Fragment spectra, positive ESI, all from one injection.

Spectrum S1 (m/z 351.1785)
351.179,39 "C17H28NaO6+ (precursor)"
349.198,12
349.162,11
295.147,10
294.143,13
293.136,100 "C14H22NaO5+ (C3H6O lost)"
237.108,17
235.094,67 "C11H16NaO4+"
223.098,11
209.079,8 "C9H14NaO4+"
193.085,12 "C9H14NaO3+"
181.084,14 "C8H14NaO3+"
179.070,23
123.042,12
-> Likely formula C17H28O6 ([M+Na]+, ion C17H28NaO6+). RT = 11.4 min

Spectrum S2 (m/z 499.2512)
309.167,27 "C15H26NaO5+"
295.153,42
255.123,28
251.126,38 "C12H20NaO4+"
237.111,100
235.132,39 "C12H20NaO3+"
226.952,40
223.095,30 "C10H16NaO4+"
197.077,32
195.099,45 "C9H16NaO3+"
181.085,45
158.965,55
123.043,65
90.977,33
-> Best ion formula, uncertain: C23H40NaO10+. RT = 11.4 min

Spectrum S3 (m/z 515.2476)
325.164,31
311.146,34 "C14H24NaO6+"
295.152,27 "C14H24NaO5+"
255.121,40
253.109,25
251.125,40 "C12H20NaO4+"
237.112,73
209.079,49 "C9H14NaO4+"
197.079,59 "C8H14NaO4+"
195.099,54 "C9H16NaO3+"
181.085,51 "C8H14NaO3+"
179.070,43
137.058,27 "C6H10NaO2+"
123.043,100
-> Likely formula C23H40O11 ([M+Na]+, ion C23H40NaO11+). This scan alone may not settle the call. RT = 11.5 min

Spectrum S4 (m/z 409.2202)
409.222,35 "C20H34NaO7+ (precursor)"
407.206,18
351.179,23
349.165,21 "C17H26NaO6+ (C3H8O lost)"
295.153,16
293.139,20 "C14H22NaO5+"
238.115,16
237.111,100
223.093,34 "C10H16NaO4+"
195.102,27
193.084,16 "C9H14NaO3+"
179.069,64 "C8H12NaO3+"
177.090,16
123.043,34
-> Best ion formula, uncertain: C20H34NaO7+. The call may need more than this one scan. RT = 11.5 min

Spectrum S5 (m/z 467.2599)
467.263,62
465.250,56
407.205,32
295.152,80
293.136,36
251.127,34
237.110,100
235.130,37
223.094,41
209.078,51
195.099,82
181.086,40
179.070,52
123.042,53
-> Candidate ion formulas, none certain: C20H39N2O10+ (100% of fragment height). RT = 11.6 min

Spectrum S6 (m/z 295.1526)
295.153,22 "C14H24NaO5+ (precursor)"
293.136,11
238.114,9
237.110,94
236.099,5
235.130,6 "C12H20NaO3+ (C2H4O2 lost)"
235.096,20 "C11H16NaO4+ (C3H8O lost)"
195.099,19 "C9H16NaO3+"
179.069,100 "C8H12NaO3+"
163.075,5 "C8H12NaO2+"
158.966,9
137.058,5 "C6H10NaO2+"
123.043,14
90.978,23 "C3NaO2+"
-> Best ion formula, uncertain: C14H24NaO5+. RT = 11.7 min.
Candidates for C14H24O5 [M+Na]+, with the chance of each: 16% 1,2-bis[(4S)-2,2-dimethyl-1,3-dioxolan-4-yl]but-3-en-2-ol, C=CC(O)(CC1COC(C)(C)O1)C1COC(C)(C)O1; 84% something else

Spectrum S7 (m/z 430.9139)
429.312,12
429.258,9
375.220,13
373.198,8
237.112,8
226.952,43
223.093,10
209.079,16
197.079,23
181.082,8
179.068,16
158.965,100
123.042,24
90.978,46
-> Likely salt cluster ion: C6H6O12Na7+. This scan alone may not settle the call. RT = 11.7 min

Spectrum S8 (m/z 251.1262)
251.127,23 "C12H20NaO4+ (precursor)"
195.099,7 "C9H16NaO3+ (C3H4O lost)"
194.087,11
193.085,100 "C9H14NaO3+ (C3H6O lost)"
184.980,4
-> Likely formula C12H20O4 ([M+Na]+, ion C12H20NaO4+). RT = 11.8 min

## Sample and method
Species: Ceratotherium simum simum
Mass spectrometer: maXis
Study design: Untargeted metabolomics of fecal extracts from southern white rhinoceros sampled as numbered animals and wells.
Sample: material: feces; extract: methanol; method: C18 RP-UHPLC, positive mode, Bruker maXis Impact
Title: SD Zoo - TheWilds - Maxis
